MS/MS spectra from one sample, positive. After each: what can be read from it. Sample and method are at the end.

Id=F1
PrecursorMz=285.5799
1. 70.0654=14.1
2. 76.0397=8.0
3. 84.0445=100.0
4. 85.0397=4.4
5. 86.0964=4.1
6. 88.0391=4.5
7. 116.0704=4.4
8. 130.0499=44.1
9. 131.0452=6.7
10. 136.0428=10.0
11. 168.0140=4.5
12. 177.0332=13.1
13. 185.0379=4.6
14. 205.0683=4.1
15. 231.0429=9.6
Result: Low-mass fragments fit 84.0445 C4H6NO+, 76.0397 C2H6NO2+, 70.0654 C4H8N+. tR 6.0 min.

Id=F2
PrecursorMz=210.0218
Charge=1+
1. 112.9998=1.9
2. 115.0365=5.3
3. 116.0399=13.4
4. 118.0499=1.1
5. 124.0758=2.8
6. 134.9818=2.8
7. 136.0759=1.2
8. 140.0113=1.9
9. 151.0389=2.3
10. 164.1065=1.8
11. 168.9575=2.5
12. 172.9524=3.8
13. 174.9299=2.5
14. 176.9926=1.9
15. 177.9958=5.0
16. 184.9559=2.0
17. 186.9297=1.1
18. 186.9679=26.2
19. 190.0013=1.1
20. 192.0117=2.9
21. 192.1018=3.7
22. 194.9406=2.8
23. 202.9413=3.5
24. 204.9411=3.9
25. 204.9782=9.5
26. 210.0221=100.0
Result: Tentative composition C4H11NaO6P+. The selected precursor is its M+1 isotope peak. tR 6.3 min.

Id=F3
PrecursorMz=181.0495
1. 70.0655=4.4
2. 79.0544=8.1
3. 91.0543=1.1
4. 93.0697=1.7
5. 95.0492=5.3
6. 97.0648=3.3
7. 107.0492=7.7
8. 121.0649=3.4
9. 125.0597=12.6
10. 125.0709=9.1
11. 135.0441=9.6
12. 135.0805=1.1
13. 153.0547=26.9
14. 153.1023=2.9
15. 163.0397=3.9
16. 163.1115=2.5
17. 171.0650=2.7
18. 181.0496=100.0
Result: Neutral losses: CO to 153.0547, CH2O2 to 135.0441, C2H2O3 to 107.0492, C3H2O3 to 95.0492. Low-mass fragments fit 153.0547 C8H9O3+, 125.0597 C7H9O2+, 121.0649 C8H9O+, 107.0492 C7H7O+, 95.0492 C6H7O+, 93.0697 C7H9+, 79.0544 C6H7+. tR 6.1 min.

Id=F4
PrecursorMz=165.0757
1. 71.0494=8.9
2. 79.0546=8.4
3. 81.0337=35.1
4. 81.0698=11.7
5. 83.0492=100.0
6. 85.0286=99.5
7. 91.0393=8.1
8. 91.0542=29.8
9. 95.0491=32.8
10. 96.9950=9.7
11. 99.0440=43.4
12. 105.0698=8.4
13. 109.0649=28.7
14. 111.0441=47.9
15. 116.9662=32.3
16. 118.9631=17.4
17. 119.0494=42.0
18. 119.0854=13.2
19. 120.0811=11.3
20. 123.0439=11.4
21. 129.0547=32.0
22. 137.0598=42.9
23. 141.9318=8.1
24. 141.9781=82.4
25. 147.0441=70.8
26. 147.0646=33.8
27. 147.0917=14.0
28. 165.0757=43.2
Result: Neutral losses: H2O to 147.0646, 2 H2O to 129.0547, 3 H2O to 111.0441. Low-mass fragments fit 99.0440 C5H7O2+, 91.0393 C3H7O3+, 71.0494 C4H7O+. tR 6.7 min.

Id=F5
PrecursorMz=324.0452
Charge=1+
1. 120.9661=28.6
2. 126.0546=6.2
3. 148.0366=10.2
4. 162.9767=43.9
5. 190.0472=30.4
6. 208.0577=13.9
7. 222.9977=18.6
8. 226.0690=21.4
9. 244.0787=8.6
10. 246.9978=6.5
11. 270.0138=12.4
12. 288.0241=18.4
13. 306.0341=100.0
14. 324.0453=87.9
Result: [M+Na]+ of C8H16NO9P; best candidate, uncertain: N-Acetyl-D-Glucosamine 6-Phosphate, CC(=O)NC1C(O)OC(COP(=O)(O)O)C(O)C1O. Class: Organooxygen compounds. Estimated probability 0.65. tR 5.6 min.
Possible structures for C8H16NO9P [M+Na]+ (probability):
- 65% N-Acetyl-D-Glucosamine 6-Phosphate, CC(=O)NC1C(O)OC(COP(=O)(O)O)C(O)C1O
- 8% CC(=O)NC(C=O)C(O)C(O)C(O)COP(=O)(O)O
- 4% CC(=O)C1(O)OC(COP(=O)(O)O)C(O)C(O)C1N
- 4% CC(=O)NC(C=O)C(O)C(O)C(O)C(O)P(=O)(O)O
- 3% CC(=O)NC(C=O)C(O)C(OP(=O)(O)O)C(O)CO
- 16% other
Peak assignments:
- 324.0453 precursor
- 306.0341 C8H14NNaO8P+ loss of H2O
- 246.9978 C6H9NaO7P+ loss of C2H7NO2
- 244.0787 C8H15NNaO6+ loss of HPO3
- 226.0690 C8H13NNaO5+ loss of H3PO4
- 222.9977 C4H9NaO7P+
- 190.0472 C3H13NO6P+
- 162.9767 C2H5NaO5P+
- 126.0546 C6H8NO2+

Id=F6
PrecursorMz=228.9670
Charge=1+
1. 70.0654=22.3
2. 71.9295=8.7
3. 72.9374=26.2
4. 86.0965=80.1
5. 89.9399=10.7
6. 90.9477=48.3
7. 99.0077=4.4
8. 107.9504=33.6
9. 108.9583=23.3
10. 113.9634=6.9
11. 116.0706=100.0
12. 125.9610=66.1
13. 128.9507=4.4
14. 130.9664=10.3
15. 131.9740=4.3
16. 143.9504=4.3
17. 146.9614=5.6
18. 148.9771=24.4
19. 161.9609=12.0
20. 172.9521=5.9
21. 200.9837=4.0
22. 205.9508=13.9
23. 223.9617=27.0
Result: Likely inorganic or metal-containing ion. Estimated probability 0.80. tR 7.1 min.

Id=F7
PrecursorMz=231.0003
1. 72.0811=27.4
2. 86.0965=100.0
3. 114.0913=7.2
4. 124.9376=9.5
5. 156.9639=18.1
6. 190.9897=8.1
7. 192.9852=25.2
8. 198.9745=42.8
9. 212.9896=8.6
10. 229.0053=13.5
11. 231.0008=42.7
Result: Neutral losses: CH4O to 198.9745. tR 6.3 min.

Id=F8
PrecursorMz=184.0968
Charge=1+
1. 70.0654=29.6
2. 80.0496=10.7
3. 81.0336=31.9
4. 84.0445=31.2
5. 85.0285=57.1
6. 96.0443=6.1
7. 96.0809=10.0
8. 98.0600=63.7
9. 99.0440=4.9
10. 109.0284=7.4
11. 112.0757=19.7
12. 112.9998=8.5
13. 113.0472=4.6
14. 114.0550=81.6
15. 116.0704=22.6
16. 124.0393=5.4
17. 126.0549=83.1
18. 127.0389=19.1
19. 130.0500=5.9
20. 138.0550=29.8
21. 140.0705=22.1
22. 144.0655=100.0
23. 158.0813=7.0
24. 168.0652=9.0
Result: Tentative composition C9H14NO3+. Estimated probability 0.77. tR 6.6 min.
Peak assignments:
- 168.0652 C8H10NO3+ loss of CH4
- 158.0813 C7H12NO3+ loss of C2H2
- 144.0655 C6H10NO3+ loss of C3H4
- 140.0705 C7H10NO2+ loss of C2H4O
- 138.0550 C7H8NO2+ loss of C2H6O
- 130.0500 C5H8NO3+ loss of C4H6
- 127.0389 C6H7O3+ loss of C3H7N
- 126.0549 C6H8NO2+ loss of C3H6O
- 124.0393 C6H6NO2+ loss of C3H8O
- 116.0704 C5H10NO2+ loss of C4H4O
- 114.0550 C5H8NO2+ loss of C4H6O
- 112.0757 C6H10NO+ loss of C3H4O2
- 109.0284 C6H5O2+ loss of C3H9NO
- 99.0440 C5H7O2+ loss of C4H7NO
- 98.0600 C5H8NO+ loss of C4H6O2
- 96.0809 C6H10N+ loss of C3H4O3
- 96.0443 C5H6NO+ loss of C4H8O2
- 85.0285 C4H5O2+ loss of C5H9NO
- 84.0445 C4H6NO+
- 81.0336 C5H5O+
- 80.0496 C5H6N+
- 70.0654 C4H8N+

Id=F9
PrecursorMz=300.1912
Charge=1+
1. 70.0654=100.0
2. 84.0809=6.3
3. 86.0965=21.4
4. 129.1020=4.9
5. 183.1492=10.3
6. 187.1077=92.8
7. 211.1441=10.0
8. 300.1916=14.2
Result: C14H26N3O4+; most likely C14H25N3O4 as [M+H]+. No structure assigned. Class: Carboxylic acids and derivatives. Estimated probability 1.00. tR 7.3 min.
Possible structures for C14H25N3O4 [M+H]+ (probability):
- 16% Ile-Pro-Ala, CCC(C)C(N)C(=O)N1CCCC1C(=O)NC(C)C(=O)O
- 11% Leu-Pro-Ala, CC(C)CC(N)C(=O)N1CCCC1C(=O)NC(C)C(=O)O
- 73% other
Peak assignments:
- 300.1916 precursor
- 211.1441 C11H19N2O2+ loss of C3H7NO2
- 187.1077 C8H15N2O3+
- 183.1492 C10H19N2O+
- 129.1020 C6H13N2O+
- 86.0965 C5H12N+
- 84.0809 C5H10N+
- 70.0654 C4H8N+

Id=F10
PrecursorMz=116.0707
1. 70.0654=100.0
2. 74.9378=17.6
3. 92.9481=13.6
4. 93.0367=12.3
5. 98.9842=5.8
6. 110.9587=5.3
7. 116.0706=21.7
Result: Likely Proline, O=C(O)C1CCCN1 or a close isomer (C5H9NO2, [M+H]+). Class: Carboxylic acids and derivatives. Estimated probability 0.87. tR 7.4 min.
Possible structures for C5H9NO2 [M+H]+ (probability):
- 24% Proline, O=C(O)C1CCCN1
- 76% other
Peak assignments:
- 116.0706 precursor
- 70.0654 C4H8N+ loss of CH2O2

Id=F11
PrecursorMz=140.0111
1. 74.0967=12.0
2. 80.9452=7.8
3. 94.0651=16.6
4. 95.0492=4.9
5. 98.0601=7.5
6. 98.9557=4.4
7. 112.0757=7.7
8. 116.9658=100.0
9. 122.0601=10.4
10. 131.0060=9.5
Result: No annotation. tR 6.3 min.

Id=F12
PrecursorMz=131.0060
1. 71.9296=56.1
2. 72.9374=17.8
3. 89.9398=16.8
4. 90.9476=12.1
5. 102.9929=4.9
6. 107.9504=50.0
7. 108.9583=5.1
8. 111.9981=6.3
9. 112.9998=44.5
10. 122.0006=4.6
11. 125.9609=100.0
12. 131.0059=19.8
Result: Likely inorganic or metal-containing ion. Estimated probability 0.80. tR 6.3 min.

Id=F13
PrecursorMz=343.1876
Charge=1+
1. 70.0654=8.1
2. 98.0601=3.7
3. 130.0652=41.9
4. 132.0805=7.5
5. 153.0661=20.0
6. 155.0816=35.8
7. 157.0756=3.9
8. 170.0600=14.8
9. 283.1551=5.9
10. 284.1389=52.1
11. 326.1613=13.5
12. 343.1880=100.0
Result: [M+H]+ of C17H22N6O2; a weak lead is NC(N)=NCCCC1NC(=O)C(Cc2c[nH]c3ccccc23)NC1=O or something close to it. Class: Indoles and derivatives. Estimated probability 0.51. tR 5.9 min.
Possible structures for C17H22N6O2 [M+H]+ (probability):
- 34% NC(N)=NCCCC1NC(=O)C(Cc2c[nH]c3ccccc23)NC1=O
- 66% other
Peak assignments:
- 343.1880 precursor
- 326.1613 C17H20N5O2+ loss of NH3
- 284.1389 C16H18N3O2+ loss of CH5N3
- 283.1551 C16H19N4O+ loss of CH4N2O
- 170.0600 C11H8NO+
- 157.0756 C10H9N2+
- 155.0816 C7H11N2O2+
- 153.0661 C7H9N2O2+
- 132.0805 C9H10N+
- 130.0652 C9H8N+
- 98.0601 C5H8NO+
- 70.0654 C4H8N+

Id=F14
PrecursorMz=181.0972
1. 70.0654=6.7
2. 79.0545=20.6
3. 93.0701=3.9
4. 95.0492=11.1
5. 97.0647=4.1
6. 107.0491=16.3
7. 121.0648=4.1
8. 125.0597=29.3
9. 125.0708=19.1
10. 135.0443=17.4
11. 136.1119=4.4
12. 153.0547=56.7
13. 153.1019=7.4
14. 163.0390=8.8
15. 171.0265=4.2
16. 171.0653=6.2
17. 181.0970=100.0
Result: The ion is C9H13N2O2+. Estimated probability 0.98. tR 6.1 min.
Peak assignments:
- 181.0970 precursor
- 153.1019 C8H13N2O+ loss of CO
- 135.0443 C8H7O2+ loss of CH6N2
- 125.0708 C6H9N2O+ loss of C3H4O
- 125.0597 C7H9O2+ loss of C2H4N2
- 121.0648 C8H9O+ loss of CH4N2O
- 107.0491 C7H7O+ loss of C2H6N2O
- 97.0647 C6H9O+ loss of C3H4N2O
- 95.0492 C6H7O+ loss of C3H6N2O
- 93.0701 C7H9+ loss of C2H4N2O2
- 79.0545 C6H7+
- 70.0654 C4H8N+

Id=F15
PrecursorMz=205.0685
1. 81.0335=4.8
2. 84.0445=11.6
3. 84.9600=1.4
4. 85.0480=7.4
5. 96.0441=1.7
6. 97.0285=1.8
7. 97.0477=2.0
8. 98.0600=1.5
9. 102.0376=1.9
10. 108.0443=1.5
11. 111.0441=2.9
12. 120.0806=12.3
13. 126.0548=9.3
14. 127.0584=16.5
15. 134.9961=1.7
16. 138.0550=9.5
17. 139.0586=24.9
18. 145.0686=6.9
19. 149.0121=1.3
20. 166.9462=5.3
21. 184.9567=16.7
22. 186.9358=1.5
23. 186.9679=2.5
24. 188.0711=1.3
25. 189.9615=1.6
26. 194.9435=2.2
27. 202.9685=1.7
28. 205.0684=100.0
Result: Low-mass fragments fit 138.0550 C7H8NO2+, 108.0443 C6H6NO+, 98.0600 C5H8NO+, 84.0445 C4H6NO+, 81.0335 C5H5O+. tR 5.9 min.

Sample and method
Sample origin: Ampelomyces
Acquired on: Q Exactive
Preparation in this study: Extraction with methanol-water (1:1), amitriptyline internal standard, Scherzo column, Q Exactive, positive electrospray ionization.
Time: 1 month
Extract: methanol-water (1:1)
Method: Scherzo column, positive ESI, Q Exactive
Material: fungal Mycelia
Dataset: Tomato Endophyte Positive Mode
